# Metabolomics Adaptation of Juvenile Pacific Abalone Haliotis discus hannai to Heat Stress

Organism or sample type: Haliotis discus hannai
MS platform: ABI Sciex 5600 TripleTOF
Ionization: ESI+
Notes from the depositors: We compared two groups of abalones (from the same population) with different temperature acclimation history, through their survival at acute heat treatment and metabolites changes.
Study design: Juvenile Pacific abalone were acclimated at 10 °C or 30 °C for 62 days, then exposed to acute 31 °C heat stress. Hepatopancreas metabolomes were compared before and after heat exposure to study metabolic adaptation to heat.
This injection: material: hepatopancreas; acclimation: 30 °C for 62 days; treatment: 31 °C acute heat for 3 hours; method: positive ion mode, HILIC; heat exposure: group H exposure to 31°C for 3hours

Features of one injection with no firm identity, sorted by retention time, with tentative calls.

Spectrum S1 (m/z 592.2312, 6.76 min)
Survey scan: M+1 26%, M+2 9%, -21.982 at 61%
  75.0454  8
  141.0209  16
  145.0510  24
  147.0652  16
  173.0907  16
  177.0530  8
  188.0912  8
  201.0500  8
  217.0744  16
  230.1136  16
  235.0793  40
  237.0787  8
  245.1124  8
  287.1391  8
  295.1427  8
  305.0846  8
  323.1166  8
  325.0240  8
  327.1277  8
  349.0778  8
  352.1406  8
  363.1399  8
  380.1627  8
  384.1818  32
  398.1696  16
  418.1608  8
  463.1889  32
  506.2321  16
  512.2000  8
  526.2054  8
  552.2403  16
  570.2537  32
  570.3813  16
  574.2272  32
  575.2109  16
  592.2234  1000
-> Precursor loses NH3 to 575.2109, H2O to 574.2272. By mass alone: 75.0454 C3H7O2+.

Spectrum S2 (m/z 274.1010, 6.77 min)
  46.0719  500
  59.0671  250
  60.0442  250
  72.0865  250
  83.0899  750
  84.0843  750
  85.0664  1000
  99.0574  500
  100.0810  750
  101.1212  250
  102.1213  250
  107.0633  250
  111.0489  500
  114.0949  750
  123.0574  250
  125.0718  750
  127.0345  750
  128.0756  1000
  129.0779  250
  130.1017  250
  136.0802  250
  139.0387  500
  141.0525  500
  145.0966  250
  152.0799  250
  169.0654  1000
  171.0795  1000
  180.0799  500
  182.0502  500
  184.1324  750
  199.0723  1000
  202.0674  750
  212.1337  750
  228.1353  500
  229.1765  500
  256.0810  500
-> Precursor loses C2H5NO2 to 199.0723. By mass alone: 99.0574 C4H7N2O+, 60.0442 C2H6NO+.

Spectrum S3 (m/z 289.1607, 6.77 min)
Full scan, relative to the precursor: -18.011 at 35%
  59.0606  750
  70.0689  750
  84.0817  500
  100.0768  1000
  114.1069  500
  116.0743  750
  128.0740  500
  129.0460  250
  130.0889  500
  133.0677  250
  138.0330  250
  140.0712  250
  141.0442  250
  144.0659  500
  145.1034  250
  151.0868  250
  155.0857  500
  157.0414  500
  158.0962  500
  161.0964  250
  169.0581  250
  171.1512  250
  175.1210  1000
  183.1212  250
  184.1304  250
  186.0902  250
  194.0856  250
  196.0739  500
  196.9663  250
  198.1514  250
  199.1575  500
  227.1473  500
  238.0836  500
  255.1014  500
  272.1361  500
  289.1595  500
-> Precursor loses NH3 to 272.1361. By mass alone: 130.0889 C6H12NO2+, 84.0817 C5H10N+, 59.0606 C2H7N2+. Often a marker: 84.0817 (lysine or pipecolate immonium); isomers are possible. Candidate ion formulas, none certain: C10H21N6O4+ 0.19.

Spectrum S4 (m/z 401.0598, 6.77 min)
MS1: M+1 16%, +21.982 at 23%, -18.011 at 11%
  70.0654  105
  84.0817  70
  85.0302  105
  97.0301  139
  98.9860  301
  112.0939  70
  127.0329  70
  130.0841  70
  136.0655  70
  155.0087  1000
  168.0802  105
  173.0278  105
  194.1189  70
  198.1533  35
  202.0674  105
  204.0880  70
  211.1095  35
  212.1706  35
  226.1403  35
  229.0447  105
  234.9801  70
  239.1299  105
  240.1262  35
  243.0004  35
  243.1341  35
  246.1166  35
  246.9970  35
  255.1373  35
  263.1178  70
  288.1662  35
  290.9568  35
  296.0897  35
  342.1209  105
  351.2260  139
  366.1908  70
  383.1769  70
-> By mass alone: 85.0302 C4H5O2+, 84.0817 C5H10N+, 70.0654 C4H8N+.

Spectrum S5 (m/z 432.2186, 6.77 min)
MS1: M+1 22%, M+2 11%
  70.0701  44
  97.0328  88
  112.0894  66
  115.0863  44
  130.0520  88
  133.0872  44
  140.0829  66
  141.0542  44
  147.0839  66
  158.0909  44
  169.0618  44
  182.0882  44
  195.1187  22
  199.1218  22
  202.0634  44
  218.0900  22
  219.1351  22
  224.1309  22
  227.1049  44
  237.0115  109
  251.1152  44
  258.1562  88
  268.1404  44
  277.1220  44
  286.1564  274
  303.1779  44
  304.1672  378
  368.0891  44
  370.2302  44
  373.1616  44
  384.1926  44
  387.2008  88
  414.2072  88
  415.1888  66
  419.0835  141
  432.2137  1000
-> Precursor loses CH3NO to 387.2008, C5H7NO3 to 303.1779. By mass alone: 115.0863 C5H11N2O+.

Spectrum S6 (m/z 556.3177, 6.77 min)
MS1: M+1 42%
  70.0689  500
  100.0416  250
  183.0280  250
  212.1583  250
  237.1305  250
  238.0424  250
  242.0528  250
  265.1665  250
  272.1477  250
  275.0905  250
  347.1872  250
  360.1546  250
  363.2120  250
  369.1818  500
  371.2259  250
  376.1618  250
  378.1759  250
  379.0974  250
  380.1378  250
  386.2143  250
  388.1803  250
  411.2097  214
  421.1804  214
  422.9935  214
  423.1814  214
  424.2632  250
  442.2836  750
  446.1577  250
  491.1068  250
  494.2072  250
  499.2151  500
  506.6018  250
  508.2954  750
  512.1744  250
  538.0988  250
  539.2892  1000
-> By mass alone: 100.0416 C4H6NO2+. Candidate ion formulas, none certain: C31H46N3O4S+ 0.08.

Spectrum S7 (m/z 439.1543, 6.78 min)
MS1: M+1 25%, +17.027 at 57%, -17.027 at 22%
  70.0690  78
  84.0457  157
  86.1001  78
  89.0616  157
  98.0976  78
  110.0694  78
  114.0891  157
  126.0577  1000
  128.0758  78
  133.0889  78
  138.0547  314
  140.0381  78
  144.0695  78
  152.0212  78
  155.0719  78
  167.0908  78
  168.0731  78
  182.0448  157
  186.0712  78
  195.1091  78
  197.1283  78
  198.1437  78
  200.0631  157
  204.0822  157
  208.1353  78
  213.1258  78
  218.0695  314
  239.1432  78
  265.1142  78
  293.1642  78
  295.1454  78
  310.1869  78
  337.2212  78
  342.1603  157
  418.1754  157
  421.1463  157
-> Precursor loses H2O to 421.1463. By mass alone: 98.0976 C6H12N+, 89.0616 C4H9O2+, 84.0457 C4H6NO+. Often a marker: 89.0616 (polyethylene glycol unit), 84.0457 (glutamate or glutamine fragment); isomers are possible.

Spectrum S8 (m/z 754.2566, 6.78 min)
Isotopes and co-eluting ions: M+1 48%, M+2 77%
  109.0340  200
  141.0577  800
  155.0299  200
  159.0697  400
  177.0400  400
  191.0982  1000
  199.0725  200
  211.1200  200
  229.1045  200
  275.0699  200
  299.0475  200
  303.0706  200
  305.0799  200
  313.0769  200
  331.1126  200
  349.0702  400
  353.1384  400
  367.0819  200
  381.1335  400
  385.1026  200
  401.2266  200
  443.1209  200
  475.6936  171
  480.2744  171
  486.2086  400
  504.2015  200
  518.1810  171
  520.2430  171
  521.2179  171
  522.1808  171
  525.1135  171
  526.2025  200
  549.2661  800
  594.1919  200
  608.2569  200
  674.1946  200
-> Candidate ion formulas, none certain: C38H45NO13P+ 0.27; C45H41NO8P+ 0.25.

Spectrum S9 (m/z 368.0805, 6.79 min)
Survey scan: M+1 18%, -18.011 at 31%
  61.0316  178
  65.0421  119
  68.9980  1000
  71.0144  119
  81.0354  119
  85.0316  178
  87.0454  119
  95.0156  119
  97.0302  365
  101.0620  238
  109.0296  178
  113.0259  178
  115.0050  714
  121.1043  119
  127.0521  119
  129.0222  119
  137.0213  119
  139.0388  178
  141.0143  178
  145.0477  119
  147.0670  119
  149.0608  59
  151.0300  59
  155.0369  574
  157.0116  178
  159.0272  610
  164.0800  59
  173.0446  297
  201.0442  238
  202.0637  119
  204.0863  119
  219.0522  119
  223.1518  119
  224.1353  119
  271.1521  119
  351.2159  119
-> By mass alone: 101.0620 C5H9O2+, 87.0454 C4H7O2+, 81.0354 C5H5O+, 71.0144 C3H3O2+.

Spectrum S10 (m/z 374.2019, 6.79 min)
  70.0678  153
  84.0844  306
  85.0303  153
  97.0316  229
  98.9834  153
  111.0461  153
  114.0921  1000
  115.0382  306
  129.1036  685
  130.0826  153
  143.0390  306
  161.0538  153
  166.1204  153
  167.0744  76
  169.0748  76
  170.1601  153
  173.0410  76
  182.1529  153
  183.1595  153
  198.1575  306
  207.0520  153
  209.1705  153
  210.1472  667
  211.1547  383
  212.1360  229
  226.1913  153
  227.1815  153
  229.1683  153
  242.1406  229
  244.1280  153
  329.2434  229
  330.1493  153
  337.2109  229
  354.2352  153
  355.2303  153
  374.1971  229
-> By mass alone: 111.0461 C6H7O2+, 85.0303 C4H5O2+.

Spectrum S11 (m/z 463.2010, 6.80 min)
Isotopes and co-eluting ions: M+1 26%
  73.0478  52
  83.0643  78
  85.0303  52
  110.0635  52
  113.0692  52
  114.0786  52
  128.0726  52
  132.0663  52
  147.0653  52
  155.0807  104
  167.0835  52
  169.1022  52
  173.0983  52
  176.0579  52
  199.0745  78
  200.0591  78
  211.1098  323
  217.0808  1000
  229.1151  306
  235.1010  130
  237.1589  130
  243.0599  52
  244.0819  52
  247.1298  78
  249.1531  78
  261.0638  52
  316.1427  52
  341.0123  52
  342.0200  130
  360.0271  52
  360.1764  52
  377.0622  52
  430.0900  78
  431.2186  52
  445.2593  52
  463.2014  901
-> By mass alone: 132.0663 C5H10NO3+, 85.0303 C4H5O2+.

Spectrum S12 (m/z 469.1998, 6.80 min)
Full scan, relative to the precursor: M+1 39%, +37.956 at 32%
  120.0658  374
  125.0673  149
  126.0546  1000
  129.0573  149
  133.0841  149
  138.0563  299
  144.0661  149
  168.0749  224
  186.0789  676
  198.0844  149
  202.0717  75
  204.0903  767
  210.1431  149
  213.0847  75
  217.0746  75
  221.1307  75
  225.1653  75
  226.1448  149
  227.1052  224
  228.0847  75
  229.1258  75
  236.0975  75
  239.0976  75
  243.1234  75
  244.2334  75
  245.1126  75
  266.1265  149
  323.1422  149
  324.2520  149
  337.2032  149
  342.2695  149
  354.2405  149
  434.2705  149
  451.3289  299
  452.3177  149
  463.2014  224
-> Precursor loses C8H13NO5 to 266.1265. By mass alone: 120.0658 C4H10NO3+.

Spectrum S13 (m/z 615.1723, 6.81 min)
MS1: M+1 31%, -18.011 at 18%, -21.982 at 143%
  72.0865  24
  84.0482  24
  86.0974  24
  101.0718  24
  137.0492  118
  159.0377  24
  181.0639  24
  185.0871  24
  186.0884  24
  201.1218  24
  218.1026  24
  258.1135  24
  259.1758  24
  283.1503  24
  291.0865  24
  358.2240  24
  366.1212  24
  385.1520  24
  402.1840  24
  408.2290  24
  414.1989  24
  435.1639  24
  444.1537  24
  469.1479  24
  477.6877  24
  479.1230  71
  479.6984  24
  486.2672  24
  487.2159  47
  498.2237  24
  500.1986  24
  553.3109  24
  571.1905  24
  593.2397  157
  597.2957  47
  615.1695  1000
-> Precursor loses CO2 to 571.1905. By mass alone: 101.0718 C4H9N2O+, 86.0974 C5H12N+. Often a marker: 86.0974 (leucine or isoleucine immonium); isomers are possible.

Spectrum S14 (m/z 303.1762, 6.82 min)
  59.0682  103
  60.0867  103
  67.0565  103
  69.0761  103
  70.0665  413 [C4H8N+]
  71.0877  103
  72.0817  103 [C4H10N+]
  85.0677  103
  96.0841  103
  100.0838  103
  101.0646  103
  111.0504  206
  112.0879  206 [C5H10N3+]
  114.0934  1000 [C6H12NO+]
  115.0862  103
  116.0758  206
  120.0610  103
  123.0963  103
  127.0376  103
  128.0820  103 [C5H10N3O+]
  131.1263  206
  134.0648  103
  138.0941  103
  140.0712  103 [C7H10NO2+]
  142.0908  103
  144.0692  103
  147.1145  103 [C6H15N2O2+]
  154.0636  103
  156.0637  103
  164.0455  103
  172.0679  206
  175.1228  796
  180.1119  103
  213.1603  206
  224.1308  310
  241.1616  206
-> Ion formula probably C11H23N6O4+. The call may need more than this one scan. Confidence 0.75.

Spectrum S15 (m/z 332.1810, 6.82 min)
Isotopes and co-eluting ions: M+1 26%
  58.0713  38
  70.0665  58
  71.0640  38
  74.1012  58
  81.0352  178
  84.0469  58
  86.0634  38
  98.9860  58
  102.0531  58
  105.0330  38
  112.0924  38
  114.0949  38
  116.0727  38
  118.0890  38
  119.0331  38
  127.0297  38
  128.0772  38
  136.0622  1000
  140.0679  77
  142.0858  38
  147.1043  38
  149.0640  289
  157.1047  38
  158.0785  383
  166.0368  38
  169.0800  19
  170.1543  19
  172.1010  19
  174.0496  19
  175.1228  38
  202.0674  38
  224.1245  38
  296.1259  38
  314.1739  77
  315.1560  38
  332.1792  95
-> By mass alone: 81.0352 C5H5O+, 70.0665 C4H8N+.

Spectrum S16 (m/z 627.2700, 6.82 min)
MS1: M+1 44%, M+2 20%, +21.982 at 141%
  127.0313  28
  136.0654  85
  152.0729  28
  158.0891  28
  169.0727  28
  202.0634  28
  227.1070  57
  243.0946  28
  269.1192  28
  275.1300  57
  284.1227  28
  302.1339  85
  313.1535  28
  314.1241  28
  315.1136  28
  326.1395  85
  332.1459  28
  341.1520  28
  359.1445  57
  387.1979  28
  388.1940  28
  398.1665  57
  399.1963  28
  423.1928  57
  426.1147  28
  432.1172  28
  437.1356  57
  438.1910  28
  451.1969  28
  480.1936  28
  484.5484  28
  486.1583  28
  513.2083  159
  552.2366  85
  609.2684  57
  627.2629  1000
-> Precursor loses H2O to 609.2684.
